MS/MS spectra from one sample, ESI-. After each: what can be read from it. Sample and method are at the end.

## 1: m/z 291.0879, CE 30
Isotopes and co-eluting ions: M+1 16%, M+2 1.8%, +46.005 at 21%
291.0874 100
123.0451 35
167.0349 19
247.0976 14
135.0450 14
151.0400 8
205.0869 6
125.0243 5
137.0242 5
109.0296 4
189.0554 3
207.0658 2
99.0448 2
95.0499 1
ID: Tentatively Oc1cc(O)c(CC(O)Cc2ccc(O)c(O)c2)c(O)c1 or a related isomer (C15H16O6, [M-H]-). Estimated probability 0.51. tR 345 s.
Peak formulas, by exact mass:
- 291.0874 C15H15O6- (precursor)
- 247.0976 C14H15O4-
- 207.0658 C11H11O4-
- 205.0869 C12H13O3-
- 189.0554 C11H9O3-
- 167.0349 C8H7O4-
- 151.0400 C8H7O3-
- 137.0242 C7H5O3-
- 135.0450 C8H7O2-
- 125.0243 C6H5O3-
- 123.0451 C7H7O2-
- 109.0296 C6H5O2-
- 99.0448 C5H7O2-
Structure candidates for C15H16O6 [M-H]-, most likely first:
- Oc1cc(O)c(CC(O)Cc2ccc(O)c(O)c2)c(O)c1, p=32%
- OC1=CCC(C2Oc3cc(O)cc(O)c3CC2O)C=C1O, p=6%
- Oc1cc(O)cc(CC(O)Cc2c(O)cc(O)cc2O)c1, p=3%
- other, p=59%

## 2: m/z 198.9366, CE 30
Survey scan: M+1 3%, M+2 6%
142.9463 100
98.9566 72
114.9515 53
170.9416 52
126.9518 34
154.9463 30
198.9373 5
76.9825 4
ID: Reads as inorganic or metal-containing ion. Estimated probability 0.80. tR 389 s.

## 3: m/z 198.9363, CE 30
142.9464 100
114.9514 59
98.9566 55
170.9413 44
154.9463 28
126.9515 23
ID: Reads as inorganic or metal-containing ion. Estimated probability 0.80. tR 423 s.

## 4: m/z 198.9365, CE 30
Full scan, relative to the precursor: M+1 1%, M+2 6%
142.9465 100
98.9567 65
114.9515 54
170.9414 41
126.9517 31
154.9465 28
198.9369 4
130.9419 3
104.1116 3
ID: Reads as inorganic or metal-containing ion. Estimated probability 0.80. tR 327 s.

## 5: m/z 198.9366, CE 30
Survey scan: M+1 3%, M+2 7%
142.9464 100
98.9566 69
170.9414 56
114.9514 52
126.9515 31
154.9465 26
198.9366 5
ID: Reads as inorganic or metal-containing ion. Estimated probability 0.80. tR 204 s.

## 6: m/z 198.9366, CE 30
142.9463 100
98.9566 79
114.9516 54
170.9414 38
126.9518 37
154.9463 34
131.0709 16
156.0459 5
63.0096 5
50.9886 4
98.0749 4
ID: Reads as inorganic or metal-containing ion. Estimated probability 0.80. tR 358 s.

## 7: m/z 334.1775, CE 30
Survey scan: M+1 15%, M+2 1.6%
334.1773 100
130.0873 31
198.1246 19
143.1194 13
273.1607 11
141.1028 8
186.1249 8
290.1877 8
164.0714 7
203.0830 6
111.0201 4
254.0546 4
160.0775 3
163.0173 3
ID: Tentatively Phe-Gly-Ile, CCC(C)C(NC(=O)CNC(=O)C(N)Cc1ccccc1)C(=O)O or a related isomer (C17H25N3O4, [M-H]-). Likely class: Polypeptides. Estimated probability 0.54. tR 432 s.
Peak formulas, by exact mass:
- 334.1773 C17H24N3O4- (precursor)
- 290.1877 C16H24N3O2-
- 273.1607 C16H21N2O2-
- 203.0830 C11H11N2O2-
- 198.1246 C9H16N3O2-
- 186.1249 C8H16N3O2-
- 164.0714 C9H10NO2-
- 160.0775 C10H10NO-
- 143.1194 C7H15N2O-
- 141.1028 C7H13N2O-
- 130.0873 C6H12NO2-
- 111.0201 C4H3N2O2-
Structure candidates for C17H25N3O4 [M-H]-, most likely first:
- Phe-Gly-Ile, CCC(C)C(NC(=O)CNC(=O)C(N)Cc1ccccc1)C(=O)O, p=54%
- Phe-Gly-Leu, CC(C)CC(NC(=O)CNC(=O)C(N)Cc1ccccc1)C(=O)O, p=7%
- other, p=39%

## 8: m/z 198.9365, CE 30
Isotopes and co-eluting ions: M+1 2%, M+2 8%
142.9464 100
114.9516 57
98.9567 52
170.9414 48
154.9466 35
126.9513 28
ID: Reads as inorganic or metal-containing ion. Estimated probability 0.80. tR 489 s.

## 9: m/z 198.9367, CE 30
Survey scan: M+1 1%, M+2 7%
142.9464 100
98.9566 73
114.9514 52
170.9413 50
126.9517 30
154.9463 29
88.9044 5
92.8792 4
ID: Reads as inorganic or metal-containing ion. Estimated probability 0.80. tR 454 s.

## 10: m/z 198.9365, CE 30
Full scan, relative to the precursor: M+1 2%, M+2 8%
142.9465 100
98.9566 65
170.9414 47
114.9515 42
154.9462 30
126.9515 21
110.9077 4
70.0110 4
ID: Reads as inorganic or metal-containing ion. Estimated probability 0.80. tR 343 s.

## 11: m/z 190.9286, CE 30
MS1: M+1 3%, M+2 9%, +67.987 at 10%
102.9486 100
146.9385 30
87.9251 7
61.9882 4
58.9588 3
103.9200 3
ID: Reads as inorganic or metal-containing ion. Estimated probability 0.80. tR 514 s.

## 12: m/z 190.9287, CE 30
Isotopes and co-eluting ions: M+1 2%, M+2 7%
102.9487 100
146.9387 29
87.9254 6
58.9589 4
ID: Reads as inorganic or metal-containing ion. Estimated probability 0.80. tR 467 s.

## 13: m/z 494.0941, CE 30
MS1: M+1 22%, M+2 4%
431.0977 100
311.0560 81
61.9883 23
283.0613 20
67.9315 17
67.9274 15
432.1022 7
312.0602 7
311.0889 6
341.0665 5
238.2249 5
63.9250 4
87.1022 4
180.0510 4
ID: Best ion formula, uncertain: C21H20NO13-. tR 409 s.

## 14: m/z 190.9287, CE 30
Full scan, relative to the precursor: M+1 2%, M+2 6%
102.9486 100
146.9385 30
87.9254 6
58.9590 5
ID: Reads as inorganic or metal-containing ion. Estimated probability 0.80. tR 198 s.

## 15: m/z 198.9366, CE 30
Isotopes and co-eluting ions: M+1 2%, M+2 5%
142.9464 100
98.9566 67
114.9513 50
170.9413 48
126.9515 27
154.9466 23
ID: Reads as inorganic or metal-containing ion. Estimated probability 0.80. tR 404 s.

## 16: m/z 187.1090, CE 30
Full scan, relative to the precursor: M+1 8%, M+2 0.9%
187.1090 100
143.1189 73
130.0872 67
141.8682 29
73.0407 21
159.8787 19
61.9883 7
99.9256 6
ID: Tentatively Gly-Leu, CC(C)CC(NC(=O)CN)C(=O)O or a related isomer (C8H16N2O3, [M-H]-). Likely class: Carboxylic acids and derivatives. Estimated probability 0.60. tR 182 s.
Peak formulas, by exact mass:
- 187.1090 C8H15N2O3- (precursor)
- 143.1189 C7H15N2O-
- 130.0872 C6H12NO2-
- 73.0407 C2H5N2O-
Structure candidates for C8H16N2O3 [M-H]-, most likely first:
- Gly-Leu, CC(C)CC(NC(=O)CN)C(=O)O, p=60%
- Gly-Ile, CCC(C)C(NC(=O)CN)C(=O)O, p=9%
- other, p=31%

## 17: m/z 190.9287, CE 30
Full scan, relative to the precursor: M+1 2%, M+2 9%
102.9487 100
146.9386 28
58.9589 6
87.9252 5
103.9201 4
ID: Reads as inorganic or metal-containing ion. Estimated probability 0.80. tR 482 s.

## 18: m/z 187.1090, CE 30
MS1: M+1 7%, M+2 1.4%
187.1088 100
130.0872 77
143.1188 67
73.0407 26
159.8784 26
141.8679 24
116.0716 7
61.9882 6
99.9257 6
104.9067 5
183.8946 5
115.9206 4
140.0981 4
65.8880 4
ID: Tentatively Gly-Leu, CC(C)CC(NC(=O)CN)C(=O)O or a related isomer (C8H16N2O3, [M-H]-). Estimated probability 0.59. tR 198 s.
Peak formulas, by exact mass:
- 187.1088 C8H15N2O3- (precursor)
- 143.1188 C7H15N2O-
- 130.0872 C6H12NO2-
- 116.0716 C5H10NO2-
- 73.0407 C2H5N2O-
Structure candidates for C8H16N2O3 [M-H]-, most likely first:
- Gly-Leu, CC(C)CC(NC(=O)CN)C(=O)O, p=59%
- Gly-Ile, CCC(C)C(NC(=O)CN)C(=O)O, p=9%
- other, p=32%

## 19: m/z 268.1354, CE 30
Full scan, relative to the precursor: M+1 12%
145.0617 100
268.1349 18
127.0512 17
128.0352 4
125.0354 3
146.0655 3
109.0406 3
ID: No confident formula. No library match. tR 340 s.

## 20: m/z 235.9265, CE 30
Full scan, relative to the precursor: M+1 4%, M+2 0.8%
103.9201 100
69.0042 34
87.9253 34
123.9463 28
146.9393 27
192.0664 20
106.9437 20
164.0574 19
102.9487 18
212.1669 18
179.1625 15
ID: Reads as inorganic or metal-containing ion. Estimated probability 0.80. tR 211 s.

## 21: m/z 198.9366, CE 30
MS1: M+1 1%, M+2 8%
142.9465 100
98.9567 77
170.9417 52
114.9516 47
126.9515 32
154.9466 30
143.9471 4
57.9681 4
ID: Reads as inorganic or metal-containing ion. Estimated probability 0.80. tR 235 s.

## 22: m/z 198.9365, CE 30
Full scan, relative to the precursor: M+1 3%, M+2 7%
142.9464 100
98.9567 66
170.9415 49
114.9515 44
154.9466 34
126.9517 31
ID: Reads as inorganic or metal-containing ion. Estimated probability 0.80. tR 296 s.

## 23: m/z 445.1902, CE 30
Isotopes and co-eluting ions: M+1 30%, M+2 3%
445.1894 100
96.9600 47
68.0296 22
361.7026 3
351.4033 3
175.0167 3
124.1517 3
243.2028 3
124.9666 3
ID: C21H33O8S-; most likely C21H34O8S as [M-H]-. No structure assigned. Likely class: Steroids and steroid derivatives. A better scan would help confirm this. Estimated probability 0.90. tR 516 s.
Peak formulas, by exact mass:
- 445.1894 C21H33O8S- (precursor)
- 96.9600 HO4S-
Structure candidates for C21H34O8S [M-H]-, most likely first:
- CC12CCC(O)CC1CCC1C2C(OS(=O)(=O)O)CC2(C)C1CCC2(O)C(=O)CO (in silico), p=6%
- Ptilosteroid A, C=CC1C(O)C(O)C2C3CCC4C(O)C(O)C(OS(=O)(=O)O)CC4(C)C3CCC12C, p=4%
- CC12CCC(OS(=O)(=O)O)CC1CCC1C2C(O)CC2(C)C1CCC2(O)C(=O)CO (in silico), p=3%
- other, p=87%

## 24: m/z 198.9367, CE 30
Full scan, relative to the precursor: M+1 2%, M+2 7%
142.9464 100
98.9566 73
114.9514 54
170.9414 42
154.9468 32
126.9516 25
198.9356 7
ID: Reads as inorganic or metal-containing ion. Estimated probability 0.80. tR 265 s.

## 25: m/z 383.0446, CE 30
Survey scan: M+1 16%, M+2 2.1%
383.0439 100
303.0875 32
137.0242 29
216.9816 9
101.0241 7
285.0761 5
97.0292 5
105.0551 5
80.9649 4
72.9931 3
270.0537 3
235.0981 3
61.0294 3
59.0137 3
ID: Tentatively 3'-Methylepicatechin-4'-sulfate, COc1cc(C2Oc3cc(O)cc(O)c3CC2O)ccc1OS(=O)(=O)O or a related isomer (C16H16O9S, [M-H]-). Likely class: Flavonoids. Estimated probability 0.50. tR 336 s.
Peak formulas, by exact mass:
- 383.0439 C16H15O9S- (precursor)
- 303.0875 C16H15O6-
- 285.0761 C16H13O5-
- 235.0981 C13H15O4-
- 216.9816 C7H5O6S-
- 137.0242 C7H5O3-
- 105.0551 C4H9O3-
- 101.0241 C4H5O3-
- 97.0292 C5H5O2-
- 80.9649 HO3S-
- 72.9931 C2HO3-
- 61.0294 C2H5O2-
- 59.0137 C2H3O2-

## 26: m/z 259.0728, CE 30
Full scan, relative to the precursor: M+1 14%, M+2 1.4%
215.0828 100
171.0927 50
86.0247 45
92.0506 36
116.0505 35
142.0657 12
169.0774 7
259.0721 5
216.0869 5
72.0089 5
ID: Tentatively O=C(O)C1Cc2c([nH]c3ccccc23)C(C(=O)O)N1 (C13H12N2O4, [M-H]-). Likely class: Harmala alkaloids. Estimated probability 0.64. tR 317 s.
Peak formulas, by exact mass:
- 259.0721 C13H11N2O4- (precursor)
- 215.0828 C12H11N2O2-
- 171.0927 C11H11N2-
- 169.0774 C11H9N2-
- 142.0657 C10H8N-
- 116.0505 C8H6N-
- 92.0506 C6H6N-
- 86.0247 C3H4NO2-
- 72.0089 C2H2NO2-
Structure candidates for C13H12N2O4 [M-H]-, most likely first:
- O=C(O)C1Cc2c([nH]c3ccccc23)C(C(=O)O)N1, p=64%
- other, p=36%

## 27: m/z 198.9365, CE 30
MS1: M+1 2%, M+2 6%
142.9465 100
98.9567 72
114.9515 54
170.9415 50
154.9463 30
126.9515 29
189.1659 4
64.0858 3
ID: Reads as inorganic or metal-containing ion. Estimated probability 0.80. tR 250 s.

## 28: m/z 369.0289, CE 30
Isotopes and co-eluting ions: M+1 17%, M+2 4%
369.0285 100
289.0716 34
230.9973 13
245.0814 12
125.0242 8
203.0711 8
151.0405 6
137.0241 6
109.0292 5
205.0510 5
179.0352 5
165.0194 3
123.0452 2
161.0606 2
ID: Tentatively Catechin 3'-sulfate, O=S(=O)(O)Oc1cc(C2Oc3cc(O)cc(O)c3CC2O)ccc1O or a related isomer (C15H14O9S, [M-H]-). Likely class: Flavonoids. Estimated probability 0.52. tR 348 s.
Peak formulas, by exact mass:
- 369.0285 C15H13O9S- (precursor)
- 289.0716 C15H13O6-
- 245.0814 C14H13O4-
- 230.9973 C8H7O6S-
- 205.0510 C11H9O4-
- 203.0711 C12H11O3-
- 179.0352 C9H7O4-
- 165.0194 C8H5O4-
- 161.0606 C10H9O2-
- 151.0405 C8H7O3-
- 137.0241 C7H5O3-
- 125.0242 C6H5O3-
- 123.0452 C7H7O2-
- 109.0292 C6H5O2-

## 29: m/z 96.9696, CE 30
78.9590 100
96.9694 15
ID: Composition CH2ClO3-; not identified further. A better scan would help confirm this. Estimated probability 0.91. tR 204 s.
Peak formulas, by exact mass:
- 96.9694 CH2ClO3- (precursor)
- 78.9590 CClO2-
Structure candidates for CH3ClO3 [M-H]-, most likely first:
- chloromethanetriol, OC(O)(O)Cl, p=21%
- other, p=79%

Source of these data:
Instrument: Thermo Scientific Q Exactive Plus
